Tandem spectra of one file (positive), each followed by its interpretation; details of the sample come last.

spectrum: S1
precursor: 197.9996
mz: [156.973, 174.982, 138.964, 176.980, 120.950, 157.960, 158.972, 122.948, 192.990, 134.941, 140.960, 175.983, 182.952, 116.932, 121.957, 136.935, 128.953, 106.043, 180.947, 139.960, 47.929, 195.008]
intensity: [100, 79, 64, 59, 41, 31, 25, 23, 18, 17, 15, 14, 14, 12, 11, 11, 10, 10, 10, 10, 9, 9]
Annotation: Reads as inorganic or metal-containing ion. This scan alone may not settle the call. RT 33 s.

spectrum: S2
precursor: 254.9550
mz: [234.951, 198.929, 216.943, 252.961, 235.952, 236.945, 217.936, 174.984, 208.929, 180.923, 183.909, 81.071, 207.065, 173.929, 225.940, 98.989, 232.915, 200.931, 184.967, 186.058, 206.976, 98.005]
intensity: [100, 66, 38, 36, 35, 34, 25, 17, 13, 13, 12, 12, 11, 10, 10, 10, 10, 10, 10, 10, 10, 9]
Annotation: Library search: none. Formula: undetermined. Neutral losses: H2O to 236.945. RT 62 s.

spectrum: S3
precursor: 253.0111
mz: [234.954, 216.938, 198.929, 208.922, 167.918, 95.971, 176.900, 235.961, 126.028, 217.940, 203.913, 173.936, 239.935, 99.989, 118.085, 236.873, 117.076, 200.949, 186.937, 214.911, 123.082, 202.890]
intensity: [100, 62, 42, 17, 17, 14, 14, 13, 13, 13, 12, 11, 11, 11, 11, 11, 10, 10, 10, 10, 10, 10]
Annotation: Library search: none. Formula: undetermined. RT 195 s.

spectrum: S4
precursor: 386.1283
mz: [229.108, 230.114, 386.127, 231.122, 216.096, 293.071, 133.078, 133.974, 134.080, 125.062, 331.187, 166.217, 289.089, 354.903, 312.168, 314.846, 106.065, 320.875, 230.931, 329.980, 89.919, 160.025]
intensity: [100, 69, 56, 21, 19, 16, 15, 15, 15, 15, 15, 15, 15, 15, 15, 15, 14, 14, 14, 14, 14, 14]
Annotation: Likely formula C18H19N5O3S ([M+H]+, ion C18H20N5O3S+). This scan alone may not settle the call. RT 325 s.
Peak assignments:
- 106.065 = C7H8N+
- 229.108 = C12H13N4O+
- 231.122 = C12H15N4O+
- 293.071 = C12H13N4O3S+ loss of C6H7N
- 386.127 = C18H20N5O3S+ precursor

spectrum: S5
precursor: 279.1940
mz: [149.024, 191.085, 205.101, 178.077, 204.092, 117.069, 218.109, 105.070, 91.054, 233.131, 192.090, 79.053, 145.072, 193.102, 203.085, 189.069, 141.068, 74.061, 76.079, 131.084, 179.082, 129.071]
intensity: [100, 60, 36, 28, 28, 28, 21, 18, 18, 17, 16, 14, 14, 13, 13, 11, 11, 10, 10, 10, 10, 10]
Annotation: Ion formula C20H24N+; adduct and structure open. What was isolated is the M+1 isotope of that ion. RT 481 s.

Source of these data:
Mass spectrometer: maXis
Run details: run type: blank; method: C18 reverse phase, positive ESI LC-MS/MS
